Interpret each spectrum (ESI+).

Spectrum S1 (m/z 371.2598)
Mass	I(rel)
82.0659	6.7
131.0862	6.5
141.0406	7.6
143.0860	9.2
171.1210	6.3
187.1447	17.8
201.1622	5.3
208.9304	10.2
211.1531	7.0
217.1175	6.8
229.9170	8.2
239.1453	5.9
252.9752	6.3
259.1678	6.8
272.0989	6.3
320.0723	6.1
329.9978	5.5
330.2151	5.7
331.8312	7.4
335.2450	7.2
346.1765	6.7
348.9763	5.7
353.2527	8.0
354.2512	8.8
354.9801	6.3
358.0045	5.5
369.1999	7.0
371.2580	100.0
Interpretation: Composition C24H35O3+; not identified further. This scan alone may not settle the call. Elutes at 4.5 min.

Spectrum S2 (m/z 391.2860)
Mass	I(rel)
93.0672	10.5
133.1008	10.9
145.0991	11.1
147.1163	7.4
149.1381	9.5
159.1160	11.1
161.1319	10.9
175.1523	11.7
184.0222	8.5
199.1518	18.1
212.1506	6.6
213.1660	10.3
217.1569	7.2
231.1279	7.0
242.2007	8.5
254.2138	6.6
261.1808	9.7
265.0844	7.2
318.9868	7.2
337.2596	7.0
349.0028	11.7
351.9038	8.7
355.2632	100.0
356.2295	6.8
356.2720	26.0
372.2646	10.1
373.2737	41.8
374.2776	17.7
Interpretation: Ion C24H39O4+, likely [M+H]+ of C24H38O4; structure open. Elutes at 4.5 min.
Fragment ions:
- 373.2737: C24H37O3+ (loss of H2O)
- 355.2632: C24H35O2+ (loss of 2 H2O)
- 161.1319: C12H17+
- 159.1160: C12H15+
- 147.1163: C11H15+
- 133.1008: C10H13+

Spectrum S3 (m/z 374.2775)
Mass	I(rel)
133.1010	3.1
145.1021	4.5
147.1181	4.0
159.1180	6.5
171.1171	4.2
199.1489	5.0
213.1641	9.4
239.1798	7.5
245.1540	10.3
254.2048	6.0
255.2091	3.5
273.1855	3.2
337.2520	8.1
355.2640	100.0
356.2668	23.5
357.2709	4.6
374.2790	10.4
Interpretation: Candidate ion formulas, none certain: C22H36N3O2+ (87% of fragment height). Top candidate: [M+H]+ of C22H35N3O2. Assuming C22H36N3O2+: peaks explained: 245.1540 C16H21O2+, 239.1798 C18H23+, 213.1641 C16H21+, 199.1489 C15H19+, 171.1171 C13H15+, 159.1180 C12H15+, 145.1021 C11H13+. Elutes at 4.5 min.

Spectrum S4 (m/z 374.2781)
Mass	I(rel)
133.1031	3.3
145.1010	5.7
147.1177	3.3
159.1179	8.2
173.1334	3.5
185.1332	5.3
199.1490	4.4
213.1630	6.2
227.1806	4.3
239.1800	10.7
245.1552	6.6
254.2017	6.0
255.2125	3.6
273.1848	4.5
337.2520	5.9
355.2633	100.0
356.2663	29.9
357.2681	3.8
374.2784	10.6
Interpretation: By mass alone: 159.1179 C12H15+, 145.1010 C11H13+. Candidate ion formulas, none certain: C22H36N3O2+ (83% of fragment height). Elutes at 4.5 min.

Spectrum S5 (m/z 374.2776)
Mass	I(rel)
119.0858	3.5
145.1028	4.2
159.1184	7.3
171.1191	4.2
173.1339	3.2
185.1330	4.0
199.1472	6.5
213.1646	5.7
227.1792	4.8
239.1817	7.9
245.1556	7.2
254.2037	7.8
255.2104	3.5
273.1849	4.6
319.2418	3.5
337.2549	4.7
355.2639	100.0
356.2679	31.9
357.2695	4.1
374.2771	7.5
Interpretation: Candidate ion formulas, none certain: C22H36N3O2+ (72% of fragment height). Elutes at 4.6 min.

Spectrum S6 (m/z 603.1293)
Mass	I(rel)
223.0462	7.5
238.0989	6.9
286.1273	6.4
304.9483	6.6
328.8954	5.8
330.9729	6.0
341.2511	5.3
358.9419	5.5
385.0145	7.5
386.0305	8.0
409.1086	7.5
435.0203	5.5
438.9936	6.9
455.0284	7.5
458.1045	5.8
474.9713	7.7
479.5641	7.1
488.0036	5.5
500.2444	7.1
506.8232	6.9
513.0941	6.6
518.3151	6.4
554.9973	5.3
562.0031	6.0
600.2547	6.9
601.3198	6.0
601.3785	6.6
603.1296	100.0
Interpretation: Composition C27H28N6NaO3S3+; not identified further. Another ion of the same compound would help confirm this. Elutes at 4.7 min.

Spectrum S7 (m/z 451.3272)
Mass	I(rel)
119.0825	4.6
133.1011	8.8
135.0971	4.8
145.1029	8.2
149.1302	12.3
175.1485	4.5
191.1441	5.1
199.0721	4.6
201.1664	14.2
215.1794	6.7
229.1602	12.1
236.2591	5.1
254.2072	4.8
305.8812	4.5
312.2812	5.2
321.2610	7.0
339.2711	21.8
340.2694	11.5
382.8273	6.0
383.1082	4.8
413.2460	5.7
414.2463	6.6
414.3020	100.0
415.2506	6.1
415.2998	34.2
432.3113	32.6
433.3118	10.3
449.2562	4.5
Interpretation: Tentatively Glycoursodeoxycholic acid, CC(CCC(=O)NCC(=O)O)C1CCC2C3C(O)CC4CC(O)CCC4(C)C3CCC12C or a related isomer (C26H43NO5, [M+H]+). The selected precursor is its M+1 isotope peak. Elutes at 4.7 min.

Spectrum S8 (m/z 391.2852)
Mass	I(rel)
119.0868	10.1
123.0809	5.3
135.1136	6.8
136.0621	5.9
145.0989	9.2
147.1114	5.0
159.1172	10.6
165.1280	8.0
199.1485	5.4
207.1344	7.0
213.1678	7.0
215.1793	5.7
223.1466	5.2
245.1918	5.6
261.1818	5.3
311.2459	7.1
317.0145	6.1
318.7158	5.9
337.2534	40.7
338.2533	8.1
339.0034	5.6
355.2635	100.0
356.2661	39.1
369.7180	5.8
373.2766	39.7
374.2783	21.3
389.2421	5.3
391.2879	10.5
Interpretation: Composition C24H39O4+; not identified further. This scan alone may not settle the call. Elutes at 4.9 min.
Chance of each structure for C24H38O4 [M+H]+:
- 9% 3a,7k-chenodeoxy-cholic-acid, CC(CCC(=O)O)C1CCC2C3C(=O)CC4CC(O)CCC4(C)C3CCC12C
- 5% CC(CCC(=O)O)C1CCC2C3CC(=O)C4CC(O)CCC4(C)C3CCC12C
- 3% 3beta-Hydroxy-11-oxo-5beta-cholan-24-oic Acid, CC(CCC(=O)O)C1CCC2C3CCC4CC(O)CCC4(C)C3C(=O)CC12C
- 83% something else
Fragment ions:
- 391.2879: C24H39O4+ precursor
- 373.2766: C24H37O3+ (loss of H2O)
- 355.2635: C24H35O2+ (loss of 2 H2O)
- 337.2534: C24H33O+ (loss of 3 H2O)
- 245.1918: C17H25O+
- 215.1793: C16H23+
- 199.1485: C15H19+
- 165.1280: C11H17O+
- 159.1172: C12H15+
- 123.0809: C8H11O+
- 119.0868: C9H11+

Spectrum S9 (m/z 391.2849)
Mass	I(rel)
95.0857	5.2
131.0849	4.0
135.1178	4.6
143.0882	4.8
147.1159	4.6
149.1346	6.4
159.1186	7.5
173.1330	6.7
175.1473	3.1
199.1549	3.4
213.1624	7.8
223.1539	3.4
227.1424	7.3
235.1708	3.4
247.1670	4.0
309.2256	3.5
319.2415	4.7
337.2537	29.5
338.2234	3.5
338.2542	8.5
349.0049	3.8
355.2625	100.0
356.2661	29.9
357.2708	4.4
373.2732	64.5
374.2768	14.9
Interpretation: Likely cholic acid, CC(CCC(=O)O)C1CCC2C3C(O)CC4CC(O)CCC4(C)C3CC(O)C12C or a close isomer (C24H40O5, [M+H-H2O]+). Elutes at 4.9 min.
Chance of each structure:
- 35% cholic acid, CC(CCC(=O)O)C1CCC2C3C(O)CC4CC(O)CCC4(C)C3CC(O)C12C as [M+H-H2O]+
- 4% CC(CCC(=O)O)C1CCC2C3CCC4CC(O)CCC4(C)C34OC4CC12C as [M+H]+
- 4% 3beta-Hydroxy-11-oxo-5beta-cholan-24-oic Acid, CC(CCC(=O)O)C1CCC2C3CCC4CC(O)CCC4(C)C3C(=O)CC12C as [M+H]+
- 4% CC(CCC(=O)O)C1CCC2C3C(O)CC4CC(O)CCC4(C)C3C(O)CC12C as [M+H-H2O]+
- 4% 3alpha,12alpha,15alpha-Trihydroxy-5beta-cholan-24-oic Acid, CC(CCC(=O)O)C1CC(O)C2C3CCC4CC(O)CCC4(C)C3CC(O)C12C as [M+H-H2O]+
- 49% something else
Fragment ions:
- 373.2732: C24H37O3+ (loss of H2O)
- 355.2625: C24H35O2+ (loss of 2 H2O)
- 337.2537: C24H33O+ (loss of 3 H2O)
- 319.2415: C24H31+ (loss of H8O4)
- 213.1624: C16H21+
- 173.1330: C13H17+
- 147.1159: C11H15+
- 135.1178: C10H15+
- 95.0857: C7H11+

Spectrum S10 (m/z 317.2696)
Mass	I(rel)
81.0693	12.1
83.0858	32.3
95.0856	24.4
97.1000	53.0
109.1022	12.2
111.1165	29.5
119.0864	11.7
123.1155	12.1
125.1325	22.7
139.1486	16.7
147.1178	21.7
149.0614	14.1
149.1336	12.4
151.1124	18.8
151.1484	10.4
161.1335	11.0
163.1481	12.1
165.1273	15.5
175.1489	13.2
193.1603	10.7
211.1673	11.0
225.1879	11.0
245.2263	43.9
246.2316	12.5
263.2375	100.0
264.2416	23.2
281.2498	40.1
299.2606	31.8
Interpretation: Tentatively 10,12-dihydroxyoctadecanoic acid, CCCCCCC(O)CC(O)CCCCCCCCC(=O)O or a related isomer (C18H36O4, [M+H]+). Elutes at 4.9 min.
Chance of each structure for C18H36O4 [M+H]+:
- 11% 9,10-Dihydroxystearic acid, CCCCCCCCC(O)C(O)CCCCCCCC(=O)O
- 8% 10,13-dihydroxyoctadecanoic acid, CCCCCC(O)CCC(O)CCCCCCCCC(=O)O
- 6% 8,11-dihydroxyoctadecanoic acid, CCCCCCCC(O)CCC(O)CCCCCCC(=O)O
- 6% 10,12-dihydroxyoctadecanoic acid, CCCCCCC(O)CC(O)CCCCCCCCC(=O)O
- 5% 9,12-dihydroxy stearic acid, CCCCCCC(O)CCC(O)CCCCCCCC(=O)O
- 64% something else
Fragment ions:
- 299.2606: C18H35O3+ (loss of H2O)
- 281.2498: C18H33O2+ (loss of 2 H2O)
- 263.2375: C18H31O+ (loss of 3 H2O)
- 245.2263: C18H29+ (loss of H8O4)
- 165.1273: C11H17O+
- 163.1481: C12H19+
- 161.1335: C12H17+
- 151.1484: C11H19+
- 151.1124: C10H15O+
- 149.1336: C11H17+
- 147.1178: C11H15+
- 139.1486: C10H19+
- 125.1325: C9H17+
- 119.0864: C9H11+
- 111.1165: C8H15+
- 109.1022: C8H13+
- 97.1000: C7H13+
- 95.0856: C7H11+
- 83.0858: C6H11+
- 81.0693: C6H9+

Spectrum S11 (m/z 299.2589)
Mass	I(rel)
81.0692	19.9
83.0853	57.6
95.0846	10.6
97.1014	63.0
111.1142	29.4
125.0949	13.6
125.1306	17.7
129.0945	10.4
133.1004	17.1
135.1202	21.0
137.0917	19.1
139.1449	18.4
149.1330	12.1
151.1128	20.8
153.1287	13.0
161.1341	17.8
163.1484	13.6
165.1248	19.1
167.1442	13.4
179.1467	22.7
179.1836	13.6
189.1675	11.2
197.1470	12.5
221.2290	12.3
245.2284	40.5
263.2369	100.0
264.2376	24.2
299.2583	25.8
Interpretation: Composition C18H35O3+; not identified further. Elutes at 4.9 min.
Fragment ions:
- 299.2583: C18H35O3+ precursor
- 263.2369: C18H31O+ (loss of 2 H2O)
- 245.2284: C18H29+ (loss of 3 H2O)
- 167.1442: C11H19O+
- 163.1484: C12H19+
- 153.1287: C10H17O+
- 151.1128: C10H15O+
- 149.1330: C11H17+
- 133.1004: C10H13+
- 125.0949: C8H13O+
- 97.1014: C7H13+
- 95.0846: C7H11+
- 83.0853: C6H11+
- 81.0692: C6H9+

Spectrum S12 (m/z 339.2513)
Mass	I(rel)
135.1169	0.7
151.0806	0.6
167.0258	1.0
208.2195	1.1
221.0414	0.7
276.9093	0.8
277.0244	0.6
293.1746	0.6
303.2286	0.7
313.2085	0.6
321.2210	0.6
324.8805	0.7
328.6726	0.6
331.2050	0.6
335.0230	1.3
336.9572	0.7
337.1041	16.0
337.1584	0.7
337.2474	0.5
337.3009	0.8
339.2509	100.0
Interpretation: Ion formula probably C18H36NaO4+. This scan alone may not settle the call. Elutes at 4.9 min.

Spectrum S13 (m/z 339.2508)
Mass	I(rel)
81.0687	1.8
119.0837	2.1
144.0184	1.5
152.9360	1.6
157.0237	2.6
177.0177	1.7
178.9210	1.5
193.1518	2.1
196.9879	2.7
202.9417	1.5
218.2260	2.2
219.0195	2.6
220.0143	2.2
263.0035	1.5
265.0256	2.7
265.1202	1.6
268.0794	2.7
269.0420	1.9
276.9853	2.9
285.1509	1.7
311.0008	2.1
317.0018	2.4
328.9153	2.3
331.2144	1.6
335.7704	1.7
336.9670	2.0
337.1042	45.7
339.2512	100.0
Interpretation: Ion formula probably C18H36NaO4+. This scan alone may not settle the call. Elutes at 5.0 min.

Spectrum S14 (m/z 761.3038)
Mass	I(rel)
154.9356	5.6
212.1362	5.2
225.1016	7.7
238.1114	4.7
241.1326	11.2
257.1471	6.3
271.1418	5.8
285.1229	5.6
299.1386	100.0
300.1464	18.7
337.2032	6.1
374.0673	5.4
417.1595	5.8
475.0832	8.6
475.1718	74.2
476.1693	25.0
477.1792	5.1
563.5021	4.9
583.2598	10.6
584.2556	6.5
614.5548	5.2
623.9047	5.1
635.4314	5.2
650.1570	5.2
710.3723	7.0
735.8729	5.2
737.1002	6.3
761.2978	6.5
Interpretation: Ion C39H45N4O12+, likely [M+H]+ of C39H44N4O12; structure open. Elutes at 5.0 min.
Chance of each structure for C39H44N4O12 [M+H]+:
- 27% Bilirubin glucuronide, C=CC1=C(C)C(=Cc2[nH]c(Cc3[nH]c(C=C4NC(=O)C(C)=C4C=C)c(C)c3CCC(=O)O)c(CCC(=O)OC3OC(C(=O)O)C(O)C(O)C3O)c2C)NC1=O
- 16% mono(glucosyluronic acid)bilirubin, C=CC1=C(C)C(=Cc2[nH]c(Cc3[nH]c(C=C4NC(=O)C(C)=C4C=C)c(C)c3CCC(=O)OC3OC(C(=O)O)C(O)C(O)C3O)c(CCC(=O)O)c2C)NC1=O
- 7% C=CC1=C(C)C(=Cc2[nH]c(Cc3[nH]c(C=C4NC(=O)C(C)=C4C=C)c(C)c3CCC(=O)O)c(CCC(=O)OC3C(O)OC(C(=O)O)C(O)C3O)c2C)NC1=O
- 4% C=CC1=C(C)C(=Cc2[nH]c(Cc3[nH]c(C=C4NC(=O)C(C)=C4C=C)c(C)c3CCC(=O)OC3C(O)C(O)OC(C(=O)O)C3O)c(CCC(=O)O)c2C)NC1=O
- 4% C=CC1=C(C)C(=Cc2[nH]c(Cc3[nH]c(C=C4NC(=O)C(C)=C4C=C)c(C)c3CCC(=O)O)c(CCC(=O)OC3C(O)C(O)OC(C(=O)O)C3O)c2C)NC1=O
- 42% something else
Fragment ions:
- 761.2978: C39H45N4O12+ precursor
- 584.2556: C37H34N3O4+
- 374.0673: C21H12NO6+
- 299.1386: C17H19N2O3+
- 285.1229: C16H17N2O3+
- 257.1471: C7H21N4O6+
- 241.1326: C15H17N2O+
- 225.1016: C14H13N2O+

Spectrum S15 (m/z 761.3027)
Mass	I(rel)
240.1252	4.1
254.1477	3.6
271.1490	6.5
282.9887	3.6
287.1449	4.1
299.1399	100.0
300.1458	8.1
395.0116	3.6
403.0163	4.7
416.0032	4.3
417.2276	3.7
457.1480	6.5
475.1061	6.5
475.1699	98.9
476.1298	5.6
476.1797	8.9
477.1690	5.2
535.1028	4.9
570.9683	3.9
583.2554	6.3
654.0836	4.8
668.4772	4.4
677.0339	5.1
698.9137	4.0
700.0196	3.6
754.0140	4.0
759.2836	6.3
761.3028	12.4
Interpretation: Tentatively Bilirubin glucuronide, C=CC1=C(C)C(=Cc2[nH]c(Cc3[nH]c(C=C4NC(=O)C(C)=C4C=C)c(C)c3CCC(=O)O)c(CCC(=O)OC3OC(C(=O)O)C(O)C(O)C3O)c2C)NC1=O or a related isomer (C39H44N4O12, [M+H]+). Elutes at 5.0 min.
Chance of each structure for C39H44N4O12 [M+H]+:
- 22% Bilirubin glucuronide, C=CC1=C(C)C(=Cc2[nH]c(Cc3[nH]c(C=C4NC(=O)C(C)=C4C=C)c(C)c3CCC(=O)O)c(CCC(=O)OC3OC(C(=O)O)C(O)C(O)C3O)c2C)NC1=O
- 21% mono(glucosyluronic acid)bilirubin, C=CC1=C(C)C(=Cc2[nH]c(Cc3[nH]c(C=C4NC(=O)C(C)=C4C=C)c(C)c3CCC(=O)OC3OC(C(=O)O)C(O)C(O)C3O)c(CCC(=O)O)c2C)NC1=O
- 3% C=CC1=C(C)C(=Cc2[nH]c(Cc3[nH]c(C=C4NC(=O)C(C)=C4C=C)c(C)c3CCC(=O)O)c(CCC(=O)OC3C(O)C(O)OC(C(=O)O)C3O)c2C)NC1=O
- 3% C=CC1=C(C)C(=Cc2[nH]c(Cc3[nH]c(C=C4NC(=O)C(C)=C4C=C)c(C)c3CCC(=O)O)c(CCC(=O)OC3C(O)OC(C(=O)O)C(O)C3O)c2C)NC1=O
- 51% something else
Fragment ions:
- 761.3028: C39H45N4O12+ precursor
- 535.1028: C26H19N2O11+
- 476.1298: C21H22N3O10+
- 299.1399: C17H19N2O3+

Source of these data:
Organism or sample type: Homo sapiens
MS platform: impact
Preparation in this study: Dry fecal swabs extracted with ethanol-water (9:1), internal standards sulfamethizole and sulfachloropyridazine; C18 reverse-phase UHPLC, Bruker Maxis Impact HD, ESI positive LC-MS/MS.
Time: day 12
Method: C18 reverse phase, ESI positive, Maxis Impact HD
Clinical group: healthy
Extract: ethanol-water (9:1)
Material: feces
Data set: Malawi Legume Study
Tags: Stool, metabolomics
